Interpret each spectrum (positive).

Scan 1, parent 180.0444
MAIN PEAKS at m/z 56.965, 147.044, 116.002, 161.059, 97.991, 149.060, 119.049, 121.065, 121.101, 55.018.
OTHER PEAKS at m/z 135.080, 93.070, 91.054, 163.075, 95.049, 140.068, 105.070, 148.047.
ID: Probably not a sample metabolite as such: calcium adduct ion, CaC6H10N3O+. Retention 265 s.

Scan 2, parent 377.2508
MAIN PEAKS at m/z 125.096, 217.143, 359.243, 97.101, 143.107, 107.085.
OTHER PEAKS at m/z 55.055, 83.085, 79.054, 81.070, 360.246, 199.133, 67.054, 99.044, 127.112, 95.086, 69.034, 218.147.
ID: By mass alone: 143.107 C8H15O2+, 127.112 C8H15O+, 107.085 C8H11+, 99.044 C5H7O2+, 97.101 C7H13+, 95.086 C7H11+, 83.085 C6H11+, 81.070 C6H9+, 79.054 C6H7+, 69.034 C4H5O+, 67.054 C5H7+, 55.055 C4H7+. Retention 266 s.

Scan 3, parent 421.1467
MAIN PEAKS at m/z 421.146 [C19H26NaO9+ precursor].
OTHER PEAKS at m/z 305.136 [C15H22NaO5+ (loss of C4H4O4)], 167.070 [C9H11O3+], 123.042 [C5H8NaO2+], 137.060 [C8H9O2+], 99.044 [C5H7O2+], 95.086 [C7H11+], 125.096, 107.085 [C8H11+], 331.114 [C16H20NaO6+ (loss of C3H6O3)], 109.065 [C7H9O+], 123.080 [C8H11O+], 403.256, 81.070 [C6H9+], 59.049 [C3H7O+], 181.050 [C9H9O4+], 403.211, 336.185.
ID: Likely formula C19H26O9 ([M+Na]+, ion C19H26NaO9+). Retention 266 s.

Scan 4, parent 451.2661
MAIN PEAKS at m/z 451.268 [C23H40NaO7+ precursor].
OTHER PEAKS at m/z 335.182 [C17H28NaO5+ (loss of C6H12O2)], 393.225 [C20H34NaO6+ (loss of C3H6O)], 433.259, 251.125 [C12H20NaO4+], 336.186, 377.193 [C19H30NaO6+ (loss of C4H10O)], 137.060 [C8H9O2+], 225.110 [C10H18NaO4+], 349.198 [C18H30NaO5+ (loss of C5H10O2)], 394.229, 309.166 [C15H26NaO5+ (loss of C8H14O2)], 99.043, 375.214 [C20H32NaO5+ (loss of C3H8O2)], 165.090, 249.146 [C13H22NaO3+], 125.096, 167.069.
ID: Best ion formula, uncertain: C23H40NaO7+. A better scan would help confirm this. Retention 266 s.

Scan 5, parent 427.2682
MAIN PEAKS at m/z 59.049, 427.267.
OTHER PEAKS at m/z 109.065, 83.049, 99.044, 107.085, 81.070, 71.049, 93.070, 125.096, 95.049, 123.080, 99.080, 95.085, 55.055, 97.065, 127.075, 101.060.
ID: Ranked ion formulas (unconfirmed): C23H39O7+, score 0.85. Assuming C23H39O7+: main product ions: 127.075 C7H11O2+, 123.080 C8H11O+, 109.065 C7H9O+, 107.085 C8H11+, 101.060 C5H9O2+, 99.080 C6H11O+, 99.044 C5H7O2+, 97.065 C6H9O+, 95.085 C7H11+, 95.049 C6H7O+, 93.070 C7H9+, 83.049 C5H7O+, 81.070 C6H9+, 71.049 C4H7O+, 59.049 C3H7O+, 55.055 C4H7+. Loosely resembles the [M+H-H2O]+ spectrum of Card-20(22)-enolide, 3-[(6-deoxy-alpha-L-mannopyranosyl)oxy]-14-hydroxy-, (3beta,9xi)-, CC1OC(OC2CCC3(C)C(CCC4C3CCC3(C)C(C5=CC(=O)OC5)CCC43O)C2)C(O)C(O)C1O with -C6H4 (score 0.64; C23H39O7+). Retention 267 s.

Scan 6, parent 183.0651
MAIN PEAKS at m/z 123.044 [C7H7O2+ (loss of C2H4O2)], 95.049 [C6H7O+ (loss of C3H4O3)], 165.091, 155.070 [C8H11O3+ (loss of CO)], 125.060 [C7H9O2+ (loss of C2H2O2)], 123.080, 113.964, 137.096.
OTHER PEAKS at m/z 131.974, 95.085 [C7H11+ (loss of C2O4)], 183.065 [C9H11O4+ precursor], 140.047 [C7H8O3+•], 93.070 [C7H9+ (loss of C2H2O4)], 99.044 [C5H7O2+ (loss of C4H4O2)], 97.065 [C6H9O+ (loss of C3H2O3)], 159.969, 147.080, 119.086.
ID: [M+H]+ of C9H10O4; a weak lead is Syringaldehyde, COc1cc(C=O)cc(OC)c1O or something close to it. Retention 267 s.
Ranked candidates for C9H10O4 [M+H]+: Syringaldehyde, COc1cc(C=O)cc(OC)c1O (0.34); 4-Hydroxy-2,6-dimethoxybenzaldehyde, COc1cc(O)cc(OC)c1C=O (0.04); other (0.62)

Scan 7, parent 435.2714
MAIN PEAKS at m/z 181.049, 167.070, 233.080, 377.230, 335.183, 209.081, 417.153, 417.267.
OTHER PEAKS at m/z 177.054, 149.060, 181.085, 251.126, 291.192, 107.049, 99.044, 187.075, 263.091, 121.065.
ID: By mass alone: 121.065 C8H9O+, 107.049 C7H7O+, 99.044 C5H7O2+. Retention 268 s.

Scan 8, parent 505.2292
MAIN PEAKS at m/z 213.112 [C11H17O4+], 359.170 [C17H27O8+ (loss of C6H10O4)], 185.081 [C9H13O4+], 175.096 [C8H15O4+], 111.044 [C6H7O2+], 341.159 [C17H25O7+ (loss of C6H12O5)], 231.122 [C11H19O5+].
OTHER PEAKS at m/z 203.091 [C9H15O5+], 129.055 [C6H9O3+], 83.085 [C6H11+], 111.080 [C7H11O+], 101.060 [C5H9O2+], 331.138 [C15H23O8+ (loss of C8H14O4)], 137.060 [C8H9O2+], 157.086 [C8H13O3+], 147.065 [C6H11O4+], 323.149 [C17H23O6+ (loss of C6H14O6)], 349.163.
ID: Best ion formula, uncertain: C23H37O12+. Retention 268 s.

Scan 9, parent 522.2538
MAIN PEAKS at m/z 213.112 [C11H17O4+], 359.170 [C17H27O8+ (loss of C6H13NO4)], 185.081 [C9H13O4+], 341.159 [C17H25O7+ (loss of C6H15NO5)], 175.096 [C8H15O4+].
OTHER PEAKS at m/z 231.122 [C11H19O5+], 203.091 [C9H15O5+], 111.044 [C6H7O2+], 331.139 [C15H23O8+ (loss of C8H17NO4)], 129.055 [C6H9O3+], 101.060 [C5H9O2+], 83.085 [C6H11+], 111.080 [C7H11O+], 157.086 [C8H13O3+], 360.173, 147.065 [C6H11O4+], 487.213, 323.149.
ID: Best ion formula, uncertain: C23H40NO12+. Retention 268 s.

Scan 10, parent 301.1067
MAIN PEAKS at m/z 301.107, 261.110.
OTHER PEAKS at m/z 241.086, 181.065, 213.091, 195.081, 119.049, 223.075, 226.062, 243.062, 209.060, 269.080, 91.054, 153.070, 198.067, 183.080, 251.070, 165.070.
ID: Ion formula C17H17O5+; adduct and structure open. Retention 269 s.

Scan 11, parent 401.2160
MAIN PEAKS at m/z 83.085 [C6H11+], 401.216 [C20H33O8+ precursor], 125.096, 175.096 [C8H15O4+], 97.101 [C7H13+], 189.112 [C9H17O4+], 111.080 [C7H11O+], 227.127 [C12H19O4+ (loss of C8H14O4)], 55.055 [C4H7+], 213.112 [C11H17O4+ (loss of C9H16O4)].
OTHER PEAKS at m/z 157.086 [C8H13O3+], 107.085 [C8H11+], 330.109, 167.070 [C9H11O3+], 69.070 [C5H9+], 383.206 [C20H31O7+ (loss of H2O)], 129.091 [C7H13O2+], 383.149.
ID: Best ion formula, uncertain: C20H33O8+. Retention 271 s.

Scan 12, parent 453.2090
MAIN PEAKS at m/z 453.210 [C21H34NaO9+ precursor], 209.078 [C9H14NaO4+].
OTHER PEAKS at m/z 336.186, 265.104 [C12H18NaO5+ (loss of C9H16O4)], 310.170, 335.183 [C17H28NaO5+ (loss of C4H6O4)], 125.096, 394.227, 189.112 [C9H17O4+], 267.120 [C12H20NaO5+ (loss of C9H14O4)], 252.128, 251.125 [C12H20NaO4+], 309.167 [C15H26NaO5+ (loss of C6H8O4)], 434.259, 337.191, 245.138 [C12H21O5+], 210.082, 211.094 [C9H16NaO4+].
ID: Best ion formula, uncertain: C21H34NaO9+. Retention 272 s.

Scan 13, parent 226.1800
MAIN PEAKS at m/z 226.180 [C13H24NO2+ precursor], 180.174 [C12H22N+ (loss of CH2O2)], 167.070.
OTHER PEAKS at m/z 163.148 [C12H19+ (loss of CH5NO2)], 81.070 [C6H9+ (loss of C7H15NO2)], 83.085 [C6H11+ (loss of C7H13NO2)], 95.085 [C7H11+ (loss of C6H13NO2)], 177.054, 107.085 [C8H11+ (loss of C5H13NO2)], 97.101 [C7H13+ (loss of C6H11NO2)], 121.101 [C9H13+ (loss of C4H11NO2)], 181.158 [C12H21O+ (loss of CH3NO)], 198.185 [C12H24NO+ (loss of CO)], 109.101 [C8H13+ (loss of C5H11NO2)], 125.096, 93.070 [C7H9+ (loss of C6H15NO2)], 173.132 [C13H17+ (loss of 2 H2O + NH3)], 67.054 [C5H7+ (loss of C8H17NO2)].
ID: Best ion formula, uncertain: C13H24NO2+. Retention 273 s.

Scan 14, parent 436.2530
MAIN PEAKS at m/z 245.138 [C12H21O5+ (loss of C8H17NO4)], 231.122 [C11H19O5+], 227.128 [C12H19O4+], 401.217 [C20H33O8+ (loss of H2O + NH3)], 213.112 [C11H17O4+], 189.112 [C9H17O4+], 175.096 [C8H15O4+], 125.096, 383.206 [C20H31O7+ (loss of 2 H2O + NH3)].
OTHER PEAKS at m/z 83.085 [C6H11+], 111.080 [C7H11O+], 97.101 [C7H13+], 335.182, 157.086 [C8H13O3+], 377.232, 319.151, 402.220, 251.125.
ID: Best ion formula, uncertain: C20H38NO9+. Retention 273 s.

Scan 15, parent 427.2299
MAIN PEAKS at m/z 427.230 [C20H36NaO8+ precursor].
OTHER PEAKS at m/z 59.049 [C3H7O+], 211.094 [C9H16NaO4+], 267.120 [C12H20NaO5+ (loss of C8H16O3)], 217.143 [C11H21O4+], 125.096, 239.125 [C11H20NaO4+ (loss of C9H16O4)], 97.101 [C7H13+], 107.085 [C8H11+], 93.070 [C7H9+], 99.044 [C5H7O2+], 189.112 [C9H17O4+], 183.100, 109.065 [C7H9O+], 81.070 [C6H9+], 83.049 [C5H7O+], 83.085 [C6H11+], 55.055 [C4H7+].
ID: Best ion formula, uncertain: C20H36NaO8+. Retention 275 s.

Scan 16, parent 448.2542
MAIN PEAKS at m/z 227.128 [C12H19O4+], 413.217 [C21H33O8+ (loss of H2O + NH3)], 123.080 [C8H11O+].
OTHER PEAKS at m/z 189.112 [C9H17O4+], 125.096, 245.138 [C12H21O5+], 243.122 [C12H19O5+], 187.096 [C9H15O4+], 97.101 [C7H13+], 141.091 [C8H13O2+], 228.131, 414.220, 81.070 [C6H9+], 151.075 [C9H11O2+], 95.085 [C7H11+], 107.085 [C8H11+], 99.044 [C5H7O2+], 391.209.
ID: Best ion formula, uncertain: C21H38NO9+. Retention 275 s.

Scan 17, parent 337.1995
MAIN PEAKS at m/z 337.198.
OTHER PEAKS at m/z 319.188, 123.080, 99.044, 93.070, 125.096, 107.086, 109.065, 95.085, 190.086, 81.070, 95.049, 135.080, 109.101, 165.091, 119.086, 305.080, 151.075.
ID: Losses from the precursor: H2O to 319.188. By mass alone: 135.080 C9H11O+, 123.080 C8H11O+, 119.086 C9H11+, 109.101 C8H13+, 109.065 C7H9O+, 107.086 C8H11+, 99.044 C5H7O2+, 95.085 C7H11+, 95.049 C6H7O+, 93.070 C7H9+, 81.070 C6H9+. Retention 276 s.

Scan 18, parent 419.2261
MAIN PEAKS at m/z 227.128 [C12H19O4+ (loss of C8H16O5)], 213.112 [C11H17O4+], 401.217 [C20H33O8+ (loss of H2O)], 189.112 [C9H17O4+], 125.096, 175.096 [C8H15O4+], 83.085 [C6H11+], 245.138 [C12H21O5+ (loss of C8H14O4)], 231.122 [C11H19O5+ (loss of C9H16O4)], 167.070 [C9H11O3+], 111.080 [C7H11O+], 383.206 [C20H31O7+ (loss of 2 H2O)], 97.101 [C7H13+].
OTHER PEAKS at m/z 157.086 [C8H13O3+], 168.073, 402.221, 181.049 [C9H9O4+], 55.055 [C4H7+].
ID: Best ion formula, uncertain: C20H35O9+. Retention 276 s.

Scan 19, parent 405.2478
MAIN PEAKS at m/z 125.096, 189.112 [C9H17O4+], 217.143 [C11H21O4+ (loss of C9H16O4)], 245.138 [C12H21O5+ (loss of C8H16O3)], 97.101 [C7H13+], 387.238 [C20H35O7+ (loss of H2O)], 227.128 [C12H19O4+ (loss of C8H18O4)].
OTHER PEAKS at m/z 107.085 [C8H11+], 369.227 [C20H33O6+ (loss of 2 H2O)], 55.055 [C4H7+], 83.085 [C6H11+], 143.107 [C8H15O2+], 171.101 [C9H15O3+], 153.091 [C9H13O2+], 79.054 [C6H7+], 137.060 [C8H9O2+], 67.054 [C5H7+], 388.241.
ID: Best ion formula, uncertain: C20H37O8+. Retention 277 s.

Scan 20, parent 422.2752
MAIN PEAKS at m/z 217.143 [C11H21O4+], 245.138 [C12H21O5+ (loss of C8H19NO3)], 387.238 [C20H35O7+ (loss of H2O + NH3)], 189.112 [C9H17O4+], 125.096, 97.100, 227.128 [C12H19O4+ (loss of C8H21NO4)].
OTHER PEAKS at m/z 369.227 [C20H33O6+ (loss of 2 H2O + NH3)], 123.042, 107.084, 143.107 [C8H15O2+], 83.084, 388.241, 171.102 [C9H15O3+], 153.091 [C9H13O2+], 135.080 [C9H11O+], 55.053 [C4H7+], 79.053.
ID: Best ion formula, uncertain: C20H40NO8+. Retention 277 s.

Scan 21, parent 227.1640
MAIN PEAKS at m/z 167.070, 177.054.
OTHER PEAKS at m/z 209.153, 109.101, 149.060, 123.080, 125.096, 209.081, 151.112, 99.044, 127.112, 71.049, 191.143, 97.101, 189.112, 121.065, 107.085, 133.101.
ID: Likely formula C13H22O3 ([M+H]+, ion C13H23O3+). Much of the strong signal is not assigned to this ion. Retention 278 s.

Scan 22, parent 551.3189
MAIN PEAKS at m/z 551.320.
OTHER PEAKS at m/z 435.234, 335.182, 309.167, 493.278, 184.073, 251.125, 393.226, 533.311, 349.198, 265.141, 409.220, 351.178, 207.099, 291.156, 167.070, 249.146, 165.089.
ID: No annotation. Retention 281 s.

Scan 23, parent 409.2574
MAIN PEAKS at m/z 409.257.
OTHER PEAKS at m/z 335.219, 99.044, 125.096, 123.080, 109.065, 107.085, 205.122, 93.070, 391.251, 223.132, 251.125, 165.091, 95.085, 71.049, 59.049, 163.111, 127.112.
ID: By mass alone: 163.111 C11H15O+, 127.112 C8H15O+, 123.080 C8H11O+, 109.065 C7H9O+, 107.085 C8H11+, 99.044 C5H7O2+, 95.085 C7H11+, 93.070 C7H9+, 71.049 C4H7O+, 59.049 C3H7O+. Retention 281 s.

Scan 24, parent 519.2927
MAIN PEAKS at m/z 519.291 [C27H44NaO8+ precursor].
OTHER PEAKS at m/z 227.128 [C12H19O4+], 137.060 [C8H9O2+], 461.292, 125.096, 213.112 [C11H17O4+], 373.186 [C18H29O8+ (loss of C9H15Na)], 251.125 [C12H20NaO4+], 175.097 [C8H15O4+], 387.202 [C19H31O8+ (loss of C8H13Na)], 83.086 [C6H11+], 185.081 [C9H13O4+], 99.044 [C5H7O2+], 309.167 [C15H26NaO5+], 111.080 [C7H11O+], 107.085 [C8H11+], 189.112 [C9H17O4+], 355.175 [C18H27O7+ (loss of C9H17NaO)].
ID: Likely formula C27H44O8 ([M+Na]+, ion C27H44NaO8+). Retention 282 s.

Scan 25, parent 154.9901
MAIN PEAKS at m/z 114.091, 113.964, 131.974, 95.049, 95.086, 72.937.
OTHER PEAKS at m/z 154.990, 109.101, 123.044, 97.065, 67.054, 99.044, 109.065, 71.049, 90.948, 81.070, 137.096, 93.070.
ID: Probably not a sample metabolite as such: iron adduct ion, FeC4H7N2O+. A better scan would help confirm this. Retention 282 s.

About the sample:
Source given for the study: built environment
Mass spectrometer: Q Exactive
Preparation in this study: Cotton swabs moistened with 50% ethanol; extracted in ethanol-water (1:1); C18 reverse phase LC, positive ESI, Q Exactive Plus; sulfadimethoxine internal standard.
Material: plastic surface swab
Surface location: elevator_callButton
Setting: office building
Method: C18 positive ESI Q Exactive Plus
Extract: 50% ethanol
Study: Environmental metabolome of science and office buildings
Keywords: built environment
